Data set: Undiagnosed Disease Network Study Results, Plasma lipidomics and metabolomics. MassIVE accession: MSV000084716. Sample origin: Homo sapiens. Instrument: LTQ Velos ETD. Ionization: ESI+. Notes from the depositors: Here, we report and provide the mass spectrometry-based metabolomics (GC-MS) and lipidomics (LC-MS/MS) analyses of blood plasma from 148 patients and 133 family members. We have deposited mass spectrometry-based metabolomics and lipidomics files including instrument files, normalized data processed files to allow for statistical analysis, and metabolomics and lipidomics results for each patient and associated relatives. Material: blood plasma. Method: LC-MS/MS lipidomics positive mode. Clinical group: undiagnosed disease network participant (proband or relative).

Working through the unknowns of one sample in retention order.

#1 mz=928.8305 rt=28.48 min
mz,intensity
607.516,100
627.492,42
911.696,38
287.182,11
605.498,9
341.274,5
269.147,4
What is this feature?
Ion formula probably C59H110NO6+.
Peaks:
m/z 607.516 C37H69NO5+•

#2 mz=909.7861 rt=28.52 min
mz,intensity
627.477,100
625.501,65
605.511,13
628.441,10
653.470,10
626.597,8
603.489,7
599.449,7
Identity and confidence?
The ion is C57H106NaO6+. This scan alone may not settle the call. Some main peaks are unassigned, so the spectrum may be mixed.

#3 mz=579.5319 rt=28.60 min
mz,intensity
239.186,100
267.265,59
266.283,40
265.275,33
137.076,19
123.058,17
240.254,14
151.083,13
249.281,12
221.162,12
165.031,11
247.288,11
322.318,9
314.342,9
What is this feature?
The ion is C37H71O4+. This scan alone may not settle the call.
